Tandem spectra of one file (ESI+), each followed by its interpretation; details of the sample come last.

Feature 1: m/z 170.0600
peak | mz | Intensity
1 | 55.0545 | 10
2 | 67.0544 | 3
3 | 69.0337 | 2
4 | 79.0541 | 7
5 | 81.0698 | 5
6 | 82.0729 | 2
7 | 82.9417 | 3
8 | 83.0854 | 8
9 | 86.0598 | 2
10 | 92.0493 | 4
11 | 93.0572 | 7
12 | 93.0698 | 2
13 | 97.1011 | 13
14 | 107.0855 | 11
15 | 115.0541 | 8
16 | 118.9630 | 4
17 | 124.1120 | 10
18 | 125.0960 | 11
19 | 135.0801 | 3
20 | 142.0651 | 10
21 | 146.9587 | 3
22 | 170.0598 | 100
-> Composition C11H8NO+; not identified further. A better scan would help confirm this. RT 3.0 min.

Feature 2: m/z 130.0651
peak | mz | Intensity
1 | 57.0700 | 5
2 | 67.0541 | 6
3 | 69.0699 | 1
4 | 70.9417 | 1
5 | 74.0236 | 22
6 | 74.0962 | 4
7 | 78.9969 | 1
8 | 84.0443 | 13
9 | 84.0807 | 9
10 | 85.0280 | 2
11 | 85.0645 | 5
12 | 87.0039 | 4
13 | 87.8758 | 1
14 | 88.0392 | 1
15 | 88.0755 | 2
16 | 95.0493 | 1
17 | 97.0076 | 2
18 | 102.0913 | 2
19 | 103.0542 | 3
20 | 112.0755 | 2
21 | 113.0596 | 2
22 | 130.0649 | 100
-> Best ion formula, uncertain: C9H8N+. May be an in-source fragment. RT 3.0 min.

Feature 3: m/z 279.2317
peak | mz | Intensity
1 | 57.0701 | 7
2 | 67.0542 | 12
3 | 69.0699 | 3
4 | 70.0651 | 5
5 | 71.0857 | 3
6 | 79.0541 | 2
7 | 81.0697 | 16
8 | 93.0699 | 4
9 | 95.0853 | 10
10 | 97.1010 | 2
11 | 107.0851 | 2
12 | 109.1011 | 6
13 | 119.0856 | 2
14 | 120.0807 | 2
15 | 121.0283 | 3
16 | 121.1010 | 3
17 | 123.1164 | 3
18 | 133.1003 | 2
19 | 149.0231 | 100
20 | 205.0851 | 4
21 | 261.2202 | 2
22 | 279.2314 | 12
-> Composition C18H31O2+; not identified further. Some main peaks are unassigned, so the spectrum may be mixed. RT 3.0 min.

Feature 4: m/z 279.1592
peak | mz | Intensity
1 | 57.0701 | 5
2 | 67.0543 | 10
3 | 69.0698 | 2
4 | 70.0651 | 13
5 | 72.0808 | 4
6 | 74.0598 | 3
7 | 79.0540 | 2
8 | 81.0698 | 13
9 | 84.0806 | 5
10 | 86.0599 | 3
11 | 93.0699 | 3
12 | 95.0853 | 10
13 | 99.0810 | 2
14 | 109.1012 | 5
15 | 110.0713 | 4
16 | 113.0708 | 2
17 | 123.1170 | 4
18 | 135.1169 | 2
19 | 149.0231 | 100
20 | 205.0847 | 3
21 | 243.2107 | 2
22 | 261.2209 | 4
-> Small ions: 95.0853 C7H11+, 81.0698 C6H9+, 70.0651 C4H8N+, 67.0543 C5H7+. RT 3.0 min.

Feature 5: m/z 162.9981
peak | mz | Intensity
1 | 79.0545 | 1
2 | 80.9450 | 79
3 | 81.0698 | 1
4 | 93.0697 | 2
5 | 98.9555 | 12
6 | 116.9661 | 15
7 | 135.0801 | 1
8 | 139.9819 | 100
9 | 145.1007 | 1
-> Likely inorganic or metal-containing ion. RT 3.1 min.

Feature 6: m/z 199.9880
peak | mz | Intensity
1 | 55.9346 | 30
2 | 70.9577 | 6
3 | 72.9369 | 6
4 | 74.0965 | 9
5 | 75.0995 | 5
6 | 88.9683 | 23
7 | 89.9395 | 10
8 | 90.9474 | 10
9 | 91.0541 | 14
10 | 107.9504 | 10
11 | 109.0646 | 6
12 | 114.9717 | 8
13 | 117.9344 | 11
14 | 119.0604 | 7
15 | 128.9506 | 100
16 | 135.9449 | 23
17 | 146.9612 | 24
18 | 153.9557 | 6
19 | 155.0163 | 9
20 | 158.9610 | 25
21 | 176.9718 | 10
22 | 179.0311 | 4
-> Likely inorganic or metal-containing ion. RT 3.2 min.

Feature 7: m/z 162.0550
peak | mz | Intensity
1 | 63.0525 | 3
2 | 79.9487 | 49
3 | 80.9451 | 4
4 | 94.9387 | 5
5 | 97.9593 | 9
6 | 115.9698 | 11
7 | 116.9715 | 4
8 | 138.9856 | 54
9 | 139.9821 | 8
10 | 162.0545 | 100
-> Likely inorganic or metal-containing ion. RT 3.3 min.

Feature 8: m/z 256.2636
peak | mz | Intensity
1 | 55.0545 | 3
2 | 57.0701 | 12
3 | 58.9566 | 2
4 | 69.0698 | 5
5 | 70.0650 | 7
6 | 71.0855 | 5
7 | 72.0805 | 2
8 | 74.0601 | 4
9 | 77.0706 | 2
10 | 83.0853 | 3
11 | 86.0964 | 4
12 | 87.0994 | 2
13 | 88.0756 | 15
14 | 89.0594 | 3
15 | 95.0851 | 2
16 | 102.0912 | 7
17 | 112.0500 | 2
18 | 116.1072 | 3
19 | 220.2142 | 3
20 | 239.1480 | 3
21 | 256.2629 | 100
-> Ion C16H34NO+, likely [M+H]+ of C16H33NO; structure open. RT 3.3 min.
Peak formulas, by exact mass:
256.2629 = C16H34NO+ precursor
116.1072 = C6H14NO+
102.0912 = C5H12NO+
95.0851 = C7H11+
88.0756 = C4H10NO+
86.0964 = C5H12N+
83.0853 = C6H11+
74.0601 = C3H8NO+
72.0805 = C4H10N+
71.0855 = C5H11+
70.0650 = C4H8N+
69.0698 = C5H9+
57.0701 = C4H9+
55.0545 = C4H7+
Chance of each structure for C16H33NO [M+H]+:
Palmitamide, CCCCCCCCCCCCCCCC(N)=O, p=0.19
something else, p=0.81

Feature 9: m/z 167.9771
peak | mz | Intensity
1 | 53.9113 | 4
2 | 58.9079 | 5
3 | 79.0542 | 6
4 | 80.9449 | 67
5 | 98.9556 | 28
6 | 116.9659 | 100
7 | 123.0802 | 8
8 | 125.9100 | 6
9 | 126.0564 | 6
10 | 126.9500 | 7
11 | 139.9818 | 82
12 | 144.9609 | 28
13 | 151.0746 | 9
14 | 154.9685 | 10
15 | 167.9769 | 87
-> Likely inorganic or metal-containing ion. RT 3.3 min.

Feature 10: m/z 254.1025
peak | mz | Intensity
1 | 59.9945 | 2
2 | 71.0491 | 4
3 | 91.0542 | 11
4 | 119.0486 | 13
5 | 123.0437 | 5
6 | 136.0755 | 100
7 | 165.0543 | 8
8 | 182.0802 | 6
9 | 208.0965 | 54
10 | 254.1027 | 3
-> [M+H]+ of C12H15NO5; best candidate, uncertain: N-Lactoyl-tyrosine (N-Lac-Tyr), CC(O)C(=O)NC(Cc1ccc(O)cc1)C(=O)O. RT 3.4 min.
Peak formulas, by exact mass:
254.1027 = C12H16NO5+ precursor
208.0965 = C11H14NO3+ loss of CH2O2
182.0802 = C9H12NO3+ loss of C3H4O2
165.0543 = C9H9O3+ loss of C3H7NO2
136.0755 = C8H10NO+
123.0437 = C7H7O2+
119.0486 = C8H7O+
91.0542 = C7H7+
71.0491 = C4H7O+
Chance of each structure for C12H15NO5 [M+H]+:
N-Lactoyl-tyrosine (N-Lac-Tyr), CC(O)C(=O)NC(Cc1ccc(O)cc1)C(=O)O, p=0.65
something else, p=0.35

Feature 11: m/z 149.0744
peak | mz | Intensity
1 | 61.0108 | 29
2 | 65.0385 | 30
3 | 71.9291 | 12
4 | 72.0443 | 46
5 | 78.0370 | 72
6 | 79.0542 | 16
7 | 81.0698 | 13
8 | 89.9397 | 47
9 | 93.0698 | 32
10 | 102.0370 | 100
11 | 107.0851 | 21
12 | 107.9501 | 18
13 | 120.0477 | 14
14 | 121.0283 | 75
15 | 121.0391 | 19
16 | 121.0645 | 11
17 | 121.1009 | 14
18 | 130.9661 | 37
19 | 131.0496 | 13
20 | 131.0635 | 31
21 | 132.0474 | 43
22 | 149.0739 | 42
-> [M+H]+ of C5H12N2OS; best candidate, uncertain: 3-amino-N-(2-sulfanylethyl)propanamide, NCCC(=O)NCCS. A better scan would help confirm this. RT 3.4 min.
Peak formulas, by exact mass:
149.0739 = C5H13N2OS+ precursor
132.0474 = C5H10NOS+ loss of NH3
131.0635 = C5H11N2S+ loss of H2O
120.0477 = C4H10NOS+ loss of CH3N
102.0370 = C4H8NS+ loss of CH5NO
78.0370 = C2H8NS+ loss of C3H5NO
72.0443 = C3H6NO+ loss of C2H7NS
65.0385 = C5H5+ loss of H8N2OS
61.0108 = C2H5S+ loss of C3H8N2O
Chance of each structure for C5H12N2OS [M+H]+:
3-amino-N-(2-sulfanylethyl)propanamide, NCCC(=O)NCCS, p=0.65
something else, p=0.35

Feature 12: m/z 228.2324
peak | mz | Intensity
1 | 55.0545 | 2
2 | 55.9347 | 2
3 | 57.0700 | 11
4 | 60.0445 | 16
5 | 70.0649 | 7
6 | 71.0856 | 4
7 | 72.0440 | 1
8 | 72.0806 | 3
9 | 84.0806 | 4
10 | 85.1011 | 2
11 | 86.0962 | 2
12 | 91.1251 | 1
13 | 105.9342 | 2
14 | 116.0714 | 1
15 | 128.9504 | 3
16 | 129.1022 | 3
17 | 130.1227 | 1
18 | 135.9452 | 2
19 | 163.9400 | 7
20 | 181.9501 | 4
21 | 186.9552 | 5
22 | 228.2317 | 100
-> Ion C14H30NO+, likely [M+H]+ of C14H29NO; structure open. A better scan would help confirm this. RT 3.4 min.
Peak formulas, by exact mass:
228.2317 = C14H30NO+ precursor
130.1227 = C7H16NO+ loss of C7H14
86.0962 = C5H12N+
85.1011 = C6H13+
84.0806 = C5H10N+
72.0806 = C4H10N+
72.0440 = C3H6NO+
71.0856 = C5H11+
70.0649 = C4H8N+
60.0445 = C2H6NO+
57.0700 = C4H9+
55.0545 = C4H7+
Chance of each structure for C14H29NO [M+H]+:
N-dodecylacetamide, CCCCCCCCCCCCNC(C)=O, p=0.33
something else, p=0.67

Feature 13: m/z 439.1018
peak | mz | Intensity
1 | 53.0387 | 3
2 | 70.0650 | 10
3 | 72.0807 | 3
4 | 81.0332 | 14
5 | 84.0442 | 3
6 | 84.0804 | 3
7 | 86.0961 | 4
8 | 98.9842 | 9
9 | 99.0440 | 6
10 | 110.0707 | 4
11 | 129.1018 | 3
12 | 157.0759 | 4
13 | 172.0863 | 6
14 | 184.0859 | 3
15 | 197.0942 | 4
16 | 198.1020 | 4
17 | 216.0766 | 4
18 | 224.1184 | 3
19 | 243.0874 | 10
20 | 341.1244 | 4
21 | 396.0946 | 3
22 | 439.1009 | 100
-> Ion C17H20N4O8P+, likely [M+H]+ of C17H19N4O8P; structure open. RT 3.4 min.
Peak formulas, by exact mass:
439.1009 = C17H20N4O8P+ precursor
396.0946 = C16H19N3O7P+ loss of HNCO
341.1244 = C17H17N4O4+ loss of H3PO4
243.0874 = C12H11N4O2+
224.1184 = C14H14N3+
216.0766 = C11H10N3O2+
198.1020 = C12H12N3+
184.0859 = C11H10N3+
172.0863 = C10H10N3+
157.0759 = C10H9N2+
129.1018 = C6H13N2O+
110.0707 = C5H8N3+
99.0440 = C5H7O2+
98.9842 = H4O4P+
86.0961 = C5H12N+
84.0804 = C5H10N+
84.0442 = C4H6NO+
81.0332 = C5H5O+
72.0807 = C4H10N+
70.0650 = C4H8N+
53.0387 = C4H5+
Chance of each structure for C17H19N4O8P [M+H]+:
Cc1cc2nc3c(O)nc(=O)nc-3n(CC(O)C(O)C3COP(=O)(O)O3)c2cc1C, p=0.14
Cc1cc2nc3c(=O)[nH]c(=O)nc-3n(CC(O)C3OP(=O)(O)OCC3O)c2cc1C (in silico), p=0.05
Cc1cc2nc3c(=O)[nH]c(=O)nc-3n(C=CC(O)C(O)COP(=O)(O)O)c2cc1C (in silico), p=0.03
something else, p=0.78

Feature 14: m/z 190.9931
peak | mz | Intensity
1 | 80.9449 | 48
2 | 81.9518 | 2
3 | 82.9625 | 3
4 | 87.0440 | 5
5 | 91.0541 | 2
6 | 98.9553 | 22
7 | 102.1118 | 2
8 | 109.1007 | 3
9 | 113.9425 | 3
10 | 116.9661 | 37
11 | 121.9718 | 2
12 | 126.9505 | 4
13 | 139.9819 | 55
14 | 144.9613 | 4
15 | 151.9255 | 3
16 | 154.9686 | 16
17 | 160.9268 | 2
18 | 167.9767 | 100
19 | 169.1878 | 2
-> Likely inorganic or metal-containing ion. RT 3.4 min.

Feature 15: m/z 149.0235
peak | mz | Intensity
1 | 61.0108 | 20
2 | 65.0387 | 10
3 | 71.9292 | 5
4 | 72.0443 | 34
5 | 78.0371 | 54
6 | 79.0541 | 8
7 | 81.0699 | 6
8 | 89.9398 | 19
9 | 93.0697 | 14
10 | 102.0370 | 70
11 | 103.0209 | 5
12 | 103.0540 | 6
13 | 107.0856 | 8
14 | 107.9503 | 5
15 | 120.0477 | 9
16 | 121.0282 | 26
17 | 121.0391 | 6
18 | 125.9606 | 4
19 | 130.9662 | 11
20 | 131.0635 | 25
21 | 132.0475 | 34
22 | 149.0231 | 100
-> Best ion formula, uncertain: C8H5O3+. May be an in-source fragment. Some main peaks are unassigned, so the spectrum may be mixed. RT 3.4 min.

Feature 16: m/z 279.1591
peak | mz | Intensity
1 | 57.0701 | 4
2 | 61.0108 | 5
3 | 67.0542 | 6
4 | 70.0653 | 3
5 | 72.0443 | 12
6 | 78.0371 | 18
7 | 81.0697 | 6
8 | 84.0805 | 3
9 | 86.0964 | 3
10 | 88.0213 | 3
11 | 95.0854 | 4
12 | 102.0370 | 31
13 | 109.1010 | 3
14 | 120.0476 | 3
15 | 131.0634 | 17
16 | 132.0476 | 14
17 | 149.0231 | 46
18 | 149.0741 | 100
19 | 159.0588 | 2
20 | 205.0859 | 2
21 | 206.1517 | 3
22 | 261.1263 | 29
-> Composition C16H23O4+; not identified further. Some main peaks are unassigned, so the spectrum may be mixed. RT 3.4 min.

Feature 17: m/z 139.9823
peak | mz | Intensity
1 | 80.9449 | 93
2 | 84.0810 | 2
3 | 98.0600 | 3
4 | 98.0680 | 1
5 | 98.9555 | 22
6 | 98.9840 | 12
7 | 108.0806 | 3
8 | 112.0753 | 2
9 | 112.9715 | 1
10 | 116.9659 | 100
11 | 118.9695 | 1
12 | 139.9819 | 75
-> Likely inorganic or metal-containing ion. RT 3.4 min.

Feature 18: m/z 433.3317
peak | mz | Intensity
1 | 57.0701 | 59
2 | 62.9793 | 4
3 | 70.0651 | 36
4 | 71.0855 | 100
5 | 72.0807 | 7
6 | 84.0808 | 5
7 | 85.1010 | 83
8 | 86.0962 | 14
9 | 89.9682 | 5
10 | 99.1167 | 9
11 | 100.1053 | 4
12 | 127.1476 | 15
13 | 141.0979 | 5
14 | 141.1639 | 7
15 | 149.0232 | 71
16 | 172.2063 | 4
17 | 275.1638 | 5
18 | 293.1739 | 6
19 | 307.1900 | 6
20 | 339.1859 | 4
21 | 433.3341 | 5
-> Small ions: 141.1639 C10H21+, 127.1476 C9H19+, 99.1167 C7H15+, 86.0962 C5H12N+, 85.1010 C6H13+, 84.0808 C5H10N+, 72.0807 C4H10N+, 71.0855 C5H11+, 70.0651 C4H8N+, 57.0701 C4H9+. Possible markers: 70.0651 (proline immonium). RT 3.5 min.

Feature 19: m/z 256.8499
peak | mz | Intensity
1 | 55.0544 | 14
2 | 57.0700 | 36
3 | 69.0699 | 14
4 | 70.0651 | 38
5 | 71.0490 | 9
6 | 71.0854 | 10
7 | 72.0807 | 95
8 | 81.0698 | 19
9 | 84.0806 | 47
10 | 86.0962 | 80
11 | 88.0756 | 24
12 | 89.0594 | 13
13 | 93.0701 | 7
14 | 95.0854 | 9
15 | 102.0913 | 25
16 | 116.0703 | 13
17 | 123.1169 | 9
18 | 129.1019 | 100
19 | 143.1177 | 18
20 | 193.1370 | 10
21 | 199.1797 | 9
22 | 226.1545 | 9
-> Small ions: 55.0544 C4H7+. RT 3.5 min.

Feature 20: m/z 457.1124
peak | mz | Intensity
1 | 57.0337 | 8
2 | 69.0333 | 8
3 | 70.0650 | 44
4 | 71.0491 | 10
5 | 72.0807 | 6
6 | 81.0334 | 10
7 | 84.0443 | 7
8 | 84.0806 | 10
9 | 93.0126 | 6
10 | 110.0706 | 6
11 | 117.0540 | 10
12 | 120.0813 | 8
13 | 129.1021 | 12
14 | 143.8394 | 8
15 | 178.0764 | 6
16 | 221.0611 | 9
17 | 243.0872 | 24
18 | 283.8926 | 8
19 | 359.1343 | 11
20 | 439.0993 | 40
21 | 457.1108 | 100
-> Likely flavin mononucleotide, Cc1cc2nc3c(O)nc(=O)nc-3n(CC(O)C(O)C(O)COP(=O)(O)O)c2cc1C (C17H21N4O9P, [M+H]+). RT 3.5 min.
Peak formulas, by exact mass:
457.1108 = C17H22N4O9P+ precursor
439.0993 = C17H20N4O8P+ loss of H2O
359.1343 = C17H19N4O5+ from *CC(O)C(O)C(O)Cn1c2nc(=O)nc(O)c-2nc2cc(C)c(C)cc21
243.0872 = C12H11N4O2+ from *n1c2nc(=O)nc(O)c-2nc2cc(C)c(C)cc21
178.0764 = C14H10+•
129.1021 = C6H13N2O+
120.0813 = C8H10N+
117.0540 = C5H9O3+
110.0706 = C5H8N3+
84.0806 = C5H10N+
84.0443 = C4H6NO+
81.0334 = C5H5O+
72.0807 = C4H10N+
71.0491 = C4H7O+
70.0650 = C4H8N+
69.0333 = C4H5O+
57.0337 = C3H5O+
Chance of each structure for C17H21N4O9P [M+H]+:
flavin mononucleotide, Cc1cc2nc3c(O)nc(=O)nc-3n(CC(O)C(O)C(O)COP(=O)(O)O)c2cc1C, p=0.83
Cc1cc2nc3c(=O)[nH]c(=O)nc-3n(CC(O)C(OP(=O)(O)O)C(O)CO)c2cc1C, p=0.04
something else, p=0.13

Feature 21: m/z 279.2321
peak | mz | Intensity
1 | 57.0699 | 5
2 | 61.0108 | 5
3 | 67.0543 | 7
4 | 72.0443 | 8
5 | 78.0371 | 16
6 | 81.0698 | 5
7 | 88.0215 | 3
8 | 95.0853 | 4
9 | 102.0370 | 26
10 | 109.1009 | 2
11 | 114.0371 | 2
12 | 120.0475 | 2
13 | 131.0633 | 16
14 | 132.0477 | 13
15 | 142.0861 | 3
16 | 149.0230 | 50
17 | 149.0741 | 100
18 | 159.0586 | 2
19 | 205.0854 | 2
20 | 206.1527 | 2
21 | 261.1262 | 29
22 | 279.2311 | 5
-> Composition C18H31O2+; not identified further. A better scan would help confirm this. Some main peaks are unassigned, so the spectrum may be mixed. RT 3.5 min.

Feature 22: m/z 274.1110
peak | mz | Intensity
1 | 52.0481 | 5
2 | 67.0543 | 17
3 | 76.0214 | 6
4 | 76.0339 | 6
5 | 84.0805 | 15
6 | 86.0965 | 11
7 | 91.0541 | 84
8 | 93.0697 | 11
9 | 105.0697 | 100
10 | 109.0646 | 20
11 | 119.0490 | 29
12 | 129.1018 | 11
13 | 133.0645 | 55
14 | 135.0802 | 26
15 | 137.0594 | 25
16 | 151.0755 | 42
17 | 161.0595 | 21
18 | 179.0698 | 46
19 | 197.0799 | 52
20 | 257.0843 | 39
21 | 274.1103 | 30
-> Best ion formula, uncertain: C12H20NO4S+. RT 3.5 min.
Peak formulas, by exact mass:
274.1103 = C12H20NO4S+ precursor
257.0843 = C12H17O4S+ loss of NH3
197.0799 = C10H13O4+ loss of C2H7NS
179.0698 = C10H11O3+ loss of C2H9NOS
161.0595 = C10H9O2+
151.0755 = C9H11O2+
137.0594 = C8H9O2+
135.0802 = C9H11O+
133.0645 = C9H9O+
119.0490 = C8H7O+
109.0646 = C7H9O+
105.0697 = C8H9+
93.0697 = C7H9+
91.0541 = C7H7+
67.0543 = C5H7+

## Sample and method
Sample origin: Mus musculus
Acquired on: Q Exactive
Study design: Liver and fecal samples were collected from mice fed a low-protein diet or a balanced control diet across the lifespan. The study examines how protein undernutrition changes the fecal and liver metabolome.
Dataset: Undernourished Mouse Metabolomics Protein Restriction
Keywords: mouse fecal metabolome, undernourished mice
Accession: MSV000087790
